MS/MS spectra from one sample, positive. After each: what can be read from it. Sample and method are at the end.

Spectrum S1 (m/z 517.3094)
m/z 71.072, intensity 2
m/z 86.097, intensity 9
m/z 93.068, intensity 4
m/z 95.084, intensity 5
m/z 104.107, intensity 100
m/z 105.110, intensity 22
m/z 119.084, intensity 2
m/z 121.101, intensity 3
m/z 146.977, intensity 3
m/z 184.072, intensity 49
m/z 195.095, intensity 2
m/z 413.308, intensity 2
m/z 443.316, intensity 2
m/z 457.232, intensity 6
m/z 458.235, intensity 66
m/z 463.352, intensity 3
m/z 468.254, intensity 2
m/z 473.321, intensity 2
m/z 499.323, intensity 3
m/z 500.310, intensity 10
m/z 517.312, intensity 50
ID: Precursor loses C3H9N to 458.235. Fragments with one fitting formula: 104.107 C5H14NO+, 86.097 C5H12N+. Commonly read as 104.107 (choline), though other structures fit.

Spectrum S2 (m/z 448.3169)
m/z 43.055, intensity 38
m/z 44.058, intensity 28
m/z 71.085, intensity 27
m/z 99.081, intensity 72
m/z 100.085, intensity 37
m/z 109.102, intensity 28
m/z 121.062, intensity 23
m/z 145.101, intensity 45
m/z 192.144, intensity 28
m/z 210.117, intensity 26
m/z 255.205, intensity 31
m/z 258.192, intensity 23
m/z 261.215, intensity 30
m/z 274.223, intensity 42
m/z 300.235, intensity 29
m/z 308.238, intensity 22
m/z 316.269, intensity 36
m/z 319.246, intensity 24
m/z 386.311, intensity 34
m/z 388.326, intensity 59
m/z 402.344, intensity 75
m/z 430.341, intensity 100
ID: Fragments with one fitting formula: 145.101 C11H13+, 109.102 C8H13+, 99.081 C6H11O+, 71.085 C5H11+, 43.055 C3H7+.

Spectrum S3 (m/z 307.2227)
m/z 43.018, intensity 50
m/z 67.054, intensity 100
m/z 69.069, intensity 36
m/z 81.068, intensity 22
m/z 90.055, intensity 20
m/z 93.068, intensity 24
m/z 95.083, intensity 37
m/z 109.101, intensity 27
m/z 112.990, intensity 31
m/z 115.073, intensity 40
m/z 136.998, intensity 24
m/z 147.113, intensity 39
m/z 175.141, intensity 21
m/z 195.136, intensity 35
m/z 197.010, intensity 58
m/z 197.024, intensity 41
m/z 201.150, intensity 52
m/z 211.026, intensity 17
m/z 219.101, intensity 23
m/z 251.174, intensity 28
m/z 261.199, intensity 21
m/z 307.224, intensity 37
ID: Fragments with one fitting formula: 109.101 C8H13+, 90.055 C3H8NO2+, 69.069 C5H9+, 67.054 C5H7+, 43.018 C2H3O+.

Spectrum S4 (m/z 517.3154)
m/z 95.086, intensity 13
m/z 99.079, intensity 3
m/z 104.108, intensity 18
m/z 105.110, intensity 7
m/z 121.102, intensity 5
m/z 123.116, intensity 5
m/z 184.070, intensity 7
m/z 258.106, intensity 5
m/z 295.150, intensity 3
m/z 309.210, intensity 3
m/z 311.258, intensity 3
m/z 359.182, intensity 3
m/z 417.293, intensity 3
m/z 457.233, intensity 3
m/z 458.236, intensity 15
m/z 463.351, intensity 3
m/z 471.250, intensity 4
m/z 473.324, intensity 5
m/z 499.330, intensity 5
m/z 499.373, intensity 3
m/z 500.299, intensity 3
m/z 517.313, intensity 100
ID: Precursor loses CO2 to 473.324. Fragments with one fitting formula: 121.102 C9H13+, 104.108 C5H14NO+, 95.086 C7H11+. Commonly read as 104.108 (choline), though other structures fit.

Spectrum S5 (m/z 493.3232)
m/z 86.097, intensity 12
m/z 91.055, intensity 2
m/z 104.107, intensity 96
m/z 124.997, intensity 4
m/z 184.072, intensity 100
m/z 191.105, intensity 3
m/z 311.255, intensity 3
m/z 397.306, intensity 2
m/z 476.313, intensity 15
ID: Fragments with one fitting formula: 104.107 C5H14NO+, 86.097 C5H12N+. Commonly read as 104.107 (choline), though other structures fit.

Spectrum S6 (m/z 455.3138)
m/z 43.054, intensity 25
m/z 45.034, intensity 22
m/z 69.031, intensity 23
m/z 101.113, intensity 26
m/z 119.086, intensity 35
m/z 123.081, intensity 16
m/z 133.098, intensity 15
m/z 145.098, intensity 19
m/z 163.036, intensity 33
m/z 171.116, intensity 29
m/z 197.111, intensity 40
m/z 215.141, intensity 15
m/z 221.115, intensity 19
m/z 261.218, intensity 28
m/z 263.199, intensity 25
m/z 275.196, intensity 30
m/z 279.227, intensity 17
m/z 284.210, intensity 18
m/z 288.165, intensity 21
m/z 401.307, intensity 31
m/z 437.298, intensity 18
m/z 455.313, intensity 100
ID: Fragments with one fitting formula: 123.081 C8H11O+, 119.086 C9H11+, 45.034 C2H5O+, 43.054 C3H7+.

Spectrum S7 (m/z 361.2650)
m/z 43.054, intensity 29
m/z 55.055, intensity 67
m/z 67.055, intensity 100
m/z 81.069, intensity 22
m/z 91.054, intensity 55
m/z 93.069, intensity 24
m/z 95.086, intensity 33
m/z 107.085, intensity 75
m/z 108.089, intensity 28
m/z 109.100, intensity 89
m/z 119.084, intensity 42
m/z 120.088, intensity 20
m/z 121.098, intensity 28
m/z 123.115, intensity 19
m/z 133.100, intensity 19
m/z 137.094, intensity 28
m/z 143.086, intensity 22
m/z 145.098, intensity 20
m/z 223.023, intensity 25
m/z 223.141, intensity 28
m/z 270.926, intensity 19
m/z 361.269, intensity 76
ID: Tentative formulas, best first: C25H33N2+ 0.26. Fragments with one fitting formula: 143.086 C11H11+, 95.086 C7H11+, 93.069 C7H9+, 91.054 C7H7+, 81.069 C6H9+, 67.055 C5H7+, 55.055 C4H7+, 43.054 C3H7+. Commonly read as 91.054 (benzyl or tropylium), though other structures fit.

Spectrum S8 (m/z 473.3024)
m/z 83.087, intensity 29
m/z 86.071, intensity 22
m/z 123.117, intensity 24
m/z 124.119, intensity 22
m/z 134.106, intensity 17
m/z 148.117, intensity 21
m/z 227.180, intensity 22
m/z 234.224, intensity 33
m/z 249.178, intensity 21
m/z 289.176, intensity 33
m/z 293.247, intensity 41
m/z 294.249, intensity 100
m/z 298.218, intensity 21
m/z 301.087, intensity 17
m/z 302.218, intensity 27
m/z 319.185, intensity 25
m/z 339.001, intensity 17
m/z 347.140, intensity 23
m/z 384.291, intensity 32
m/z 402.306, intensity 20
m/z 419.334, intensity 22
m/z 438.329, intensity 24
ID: Fragments with one fitting formula: 123.117 C9H15+, 86.071 C3H8N3+.

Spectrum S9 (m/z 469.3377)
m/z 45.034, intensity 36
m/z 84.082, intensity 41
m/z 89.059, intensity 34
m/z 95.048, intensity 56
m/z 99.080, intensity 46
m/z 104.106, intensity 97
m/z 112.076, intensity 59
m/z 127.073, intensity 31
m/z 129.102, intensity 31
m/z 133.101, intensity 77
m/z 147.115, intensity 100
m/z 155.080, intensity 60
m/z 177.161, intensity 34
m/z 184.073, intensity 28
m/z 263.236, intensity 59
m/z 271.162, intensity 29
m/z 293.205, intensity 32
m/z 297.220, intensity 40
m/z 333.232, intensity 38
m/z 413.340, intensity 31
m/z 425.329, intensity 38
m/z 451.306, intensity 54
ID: Fragments with one fitting formula: 133.101 C10H13+, 112.076 C6H10NO+, 104.106 C5H14NO+, 89.059 C4H9O2+, 84.082 C5H10N+, 45.034 C2H5O+. Commonly read as 104.106 (choline), 89.059 (polyethylene glycol unit), 84.082 (lysine or pipecolate immonium), though other structures fit.

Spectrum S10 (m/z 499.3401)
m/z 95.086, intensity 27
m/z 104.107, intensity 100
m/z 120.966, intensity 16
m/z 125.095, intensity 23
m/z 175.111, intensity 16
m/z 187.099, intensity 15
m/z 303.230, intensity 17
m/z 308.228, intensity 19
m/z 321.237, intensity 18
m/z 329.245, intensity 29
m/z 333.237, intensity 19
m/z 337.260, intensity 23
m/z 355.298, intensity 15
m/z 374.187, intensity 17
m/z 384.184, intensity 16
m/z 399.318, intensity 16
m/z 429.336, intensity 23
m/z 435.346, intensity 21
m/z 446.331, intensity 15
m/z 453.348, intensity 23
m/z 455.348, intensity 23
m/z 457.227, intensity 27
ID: Precursor loses CO2 to 455.348. Fragments with one fitting formula: 104.107 C5H14NO+, 95.086 C7H11+. Commonly read as 104.107 (choline), though other structures fit.

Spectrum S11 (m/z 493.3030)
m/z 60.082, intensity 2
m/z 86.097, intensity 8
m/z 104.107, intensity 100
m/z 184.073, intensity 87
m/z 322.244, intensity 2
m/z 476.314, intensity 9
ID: Fragments with one fitting formula: 104.107 C5H14NO+, 86.097 C5H12N+. Commonly read as 104.107 (choline), though other structures fit.

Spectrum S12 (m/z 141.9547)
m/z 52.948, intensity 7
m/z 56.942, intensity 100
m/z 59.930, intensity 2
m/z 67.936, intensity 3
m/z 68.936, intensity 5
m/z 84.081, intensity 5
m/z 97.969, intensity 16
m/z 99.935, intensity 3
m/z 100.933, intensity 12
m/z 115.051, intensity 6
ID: Likely inorganic or metal-containing ion.

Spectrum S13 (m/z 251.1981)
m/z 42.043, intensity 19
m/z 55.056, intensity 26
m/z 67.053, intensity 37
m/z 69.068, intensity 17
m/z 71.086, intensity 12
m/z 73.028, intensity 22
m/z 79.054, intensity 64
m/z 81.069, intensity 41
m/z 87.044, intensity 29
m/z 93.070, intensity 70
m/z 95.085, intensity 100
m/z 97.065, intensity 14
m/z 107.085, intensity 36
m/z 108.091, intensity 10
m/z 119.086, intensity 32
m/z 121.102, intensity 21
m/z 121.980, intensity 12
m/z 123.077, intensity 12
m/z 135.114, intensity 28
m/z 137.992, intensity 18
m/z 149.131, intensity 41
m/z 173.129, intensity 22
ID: Tentative formulas, best first: C14H28NaO2+ 0.11. Fragments with one fitting formula: 107.085 C8H11+, 95.085 C7H11+, 87.044 C4H7O2+, 73.028 C3H5O2+, 71.086 C5H11+.

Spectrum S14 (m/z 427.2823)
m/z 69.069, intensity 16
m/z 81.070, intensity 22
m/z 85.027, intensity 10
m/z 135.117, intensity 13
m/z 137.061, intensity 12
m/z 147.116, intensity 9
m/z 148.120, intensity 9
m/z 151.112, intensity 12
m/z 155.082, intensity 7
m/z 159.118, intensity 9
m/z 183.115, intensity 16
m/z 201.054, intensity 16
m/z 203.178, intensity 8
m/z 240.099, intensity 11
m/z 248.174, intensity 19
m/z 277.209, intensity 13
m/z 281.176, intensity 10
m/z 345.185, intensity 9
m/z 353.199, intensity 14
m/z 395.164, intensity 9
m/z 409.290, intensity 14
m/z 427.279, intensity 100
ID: Fragments with one fitting formula: 151.112 C10H15O+, 135.117 C10H15+, 81.070 C6H9+, 69.069 C5H9+.

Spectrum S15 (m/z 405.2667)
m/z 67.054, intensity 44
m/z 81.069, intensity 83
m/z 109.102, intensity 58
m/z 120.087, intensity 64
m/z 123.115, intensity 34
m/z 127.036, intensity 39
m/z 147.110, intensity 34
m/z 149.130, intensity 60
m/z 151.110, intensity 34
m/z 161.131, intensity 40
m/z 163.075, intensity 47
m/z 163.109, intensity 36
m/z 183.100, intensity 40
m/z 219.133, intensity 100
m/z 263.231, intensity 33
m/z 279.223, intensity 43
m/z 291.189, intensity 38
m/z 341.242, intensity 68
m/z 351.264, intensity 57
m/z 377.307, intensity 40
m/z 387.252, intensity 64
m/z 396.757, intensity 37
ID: Fragments with one fitting formula: 109.102 C8H13+, 67.054 C5H7+.

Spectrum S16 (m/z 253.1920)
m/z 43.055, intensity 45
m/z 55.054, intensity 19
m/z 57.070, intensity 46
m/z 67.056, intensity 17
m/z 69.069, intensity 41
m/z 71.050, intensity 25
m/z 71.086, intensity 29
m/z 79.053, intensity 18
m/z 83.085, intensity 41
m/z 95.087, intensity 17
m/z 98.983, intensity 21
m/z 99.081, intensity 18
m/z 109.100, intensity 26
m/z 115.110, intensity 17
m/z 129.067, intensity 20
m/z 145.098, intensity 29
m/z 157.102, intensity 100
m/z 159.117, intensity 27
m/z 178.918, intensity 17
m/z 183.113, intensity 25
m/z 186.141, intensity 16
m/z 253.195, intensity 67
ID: Tentative formulas, best first: C14H25N2O2+ 0.36. Fragments with one fitting formula: 159.117 C12H15+, 99.081 C6H11O+, 83.085 C6H11+, 71.086 C5H11+, 71.050 C4H7O+, 69.069 C5H9+, 57.070 C4H9+, 55.054 C4H7+, 43.055 C3H7+.

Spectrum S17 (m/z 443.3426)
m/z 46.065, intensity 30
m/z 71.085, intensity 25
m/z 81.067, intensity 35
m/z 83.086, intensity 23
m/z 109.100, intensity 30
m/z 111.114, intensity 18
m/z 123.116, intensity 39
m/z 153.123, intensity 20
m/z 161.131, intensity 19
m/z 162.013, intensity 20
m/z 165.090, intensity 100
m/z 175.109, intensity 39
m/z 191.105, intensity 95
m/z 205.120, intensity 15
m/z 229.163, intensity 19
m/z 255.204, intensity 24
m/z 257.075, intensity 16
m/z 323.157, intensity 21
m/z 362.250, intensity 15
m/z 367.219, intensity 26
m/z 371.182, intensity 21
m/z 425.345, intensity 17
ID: Fragments with one fitting formula: 83.086 C6H11+, 71.085 C5H11+, 46.065 C2H8N+.

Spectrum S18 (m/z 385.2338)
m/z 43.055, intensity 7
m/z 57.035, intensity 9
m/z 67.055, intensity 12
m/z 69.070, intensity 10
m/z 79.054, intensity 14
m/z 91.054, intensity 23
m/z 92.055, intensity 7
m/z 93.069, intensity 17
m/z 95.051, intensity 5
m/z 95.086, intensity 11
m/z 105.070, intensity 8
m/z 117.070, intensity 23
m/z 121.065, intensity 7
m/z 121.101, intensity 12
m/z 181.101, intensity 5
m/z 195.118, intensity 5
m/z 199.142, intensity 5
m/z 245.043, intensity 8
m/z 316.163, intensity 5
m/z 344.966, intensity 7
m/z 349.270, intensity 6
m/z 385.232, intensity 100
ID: Best ion formula, uncertain: C22H34NaO4+.
Assigned peaks: m/z 43.055 C3H7+ | m/z 67.055 C5H7+ | m/z 69.070 C5H9+ | m/z 79.054 C6H7+ | m/z 91.054 C7H7+ | m/z 93.069 C7H9+ | m/z 95.086 C7H11+ | m/z 105.070 C8H9+ | m/z 117.070 C9H9+ | m/z 121.065 C8H9O+ | m/z 121.101 C9H13+ | m/z 181.101 C14H13+ | m/z 195.118 C15H15+ | m/z 316.163 C17H25NaO4+• | m/z 385.232 C22H34NaO4+ precursor

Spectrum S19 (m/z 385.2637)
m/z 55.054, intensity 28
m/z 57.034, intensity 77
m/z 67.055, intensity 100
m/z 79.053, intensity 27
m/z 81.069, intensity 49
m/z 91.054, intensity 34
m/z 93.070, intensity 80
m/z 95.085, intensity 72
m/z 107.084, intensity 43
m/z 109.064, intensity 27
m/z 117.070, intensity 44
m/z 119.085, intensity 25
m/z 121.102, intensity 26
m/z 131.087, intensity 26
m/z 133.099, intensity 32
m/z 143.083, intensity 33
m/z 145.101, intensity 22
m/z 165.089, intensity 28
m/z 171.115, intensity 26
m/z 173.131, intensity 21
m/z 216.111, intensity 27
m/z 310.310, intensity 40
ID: Fragments with one fitting formula: 145.101 C11H13+, 121.102 C9H13+, 119.085 C9H11+, 117.070 C9H9+, 95.085 C7H11+, 93.070 C7H9+, 91.054 C7H7+, 57.034 C3H5O+, 55.054 C4H7+. Commonly read as 91.054 (benzyl or tropylium), though other structures fit.

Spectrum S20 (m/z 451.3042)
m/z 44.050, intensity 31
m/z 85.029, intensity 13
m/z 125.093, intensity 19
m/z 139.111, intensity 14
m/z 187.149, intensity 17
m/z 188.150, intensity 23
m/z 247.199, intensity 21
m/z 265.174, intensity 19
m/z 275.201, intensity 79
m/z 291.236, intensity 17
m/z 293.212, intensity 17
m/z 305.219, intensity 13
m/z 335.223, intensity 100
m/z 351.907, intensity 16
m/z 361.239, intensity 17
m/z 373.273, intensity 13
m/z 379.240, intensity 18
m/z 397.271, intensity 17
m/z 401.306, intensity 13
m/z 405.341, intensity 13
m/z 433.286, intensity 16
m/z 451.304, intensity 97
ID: Precursor loses 3 H2O to 397.271. Fragments with one fitting formula: 85.029 C4H5O2+, 44.050 C2H6N+.

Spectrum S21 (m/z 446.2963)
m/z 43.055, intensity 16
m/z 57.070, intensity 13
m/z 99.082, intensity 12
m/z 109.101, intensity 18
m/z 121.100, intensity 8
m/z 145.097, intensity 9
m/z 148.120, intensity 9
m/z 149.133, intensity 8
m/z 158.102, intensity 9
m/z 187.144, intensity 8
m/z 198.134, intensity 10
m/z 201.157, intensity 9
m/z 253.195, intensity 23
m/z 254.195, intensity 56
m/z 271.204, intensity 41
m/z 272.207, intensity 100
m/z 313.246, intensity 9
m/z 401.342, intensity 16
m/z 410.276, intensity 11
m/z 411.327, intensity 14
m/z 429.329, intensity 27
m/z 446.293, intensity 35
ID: Precursor loses 2 H2O to 410.276. Fragments with one fitting formula: 149.133 C11H17+, 109.101 C8H13+, 57.070 C4H9+, 43.055 C3H7+.

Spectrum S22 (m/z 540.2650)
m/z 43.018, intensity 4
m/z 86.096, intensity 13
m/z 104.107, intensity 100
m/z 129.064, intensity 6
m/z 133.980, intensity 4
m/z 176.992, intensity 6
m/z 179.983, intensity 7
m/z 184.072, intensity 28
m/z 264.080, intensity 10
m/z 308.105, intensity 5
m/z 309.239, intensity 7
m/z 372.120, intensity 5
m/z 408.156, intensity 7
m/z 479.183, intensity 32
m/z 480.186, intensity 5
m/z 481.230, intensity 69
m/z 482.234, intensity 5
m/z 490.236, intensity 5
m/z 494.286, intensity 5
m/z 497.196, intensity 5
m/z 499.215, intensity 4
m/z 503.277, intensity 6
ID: Best ion formula, uncertain: C23H42NO13+.
Assigned peaks: m/z 43.018 C2H3O+ | m/z 86.096 C5H12N+ | m/z 104.107 C5H14NO+ | m/z 184.072 C9H12O4+• | m/z 481.230 C21H37O12+ (C2H5NO lost)

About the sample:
Source: Homo sapiens
Mass spectrometer: 6545 Q-TOF LC/MS
Dataset: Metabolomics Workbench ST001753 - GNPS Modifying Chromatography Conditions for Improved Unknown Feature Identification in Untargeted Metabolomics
Tags: GNPS
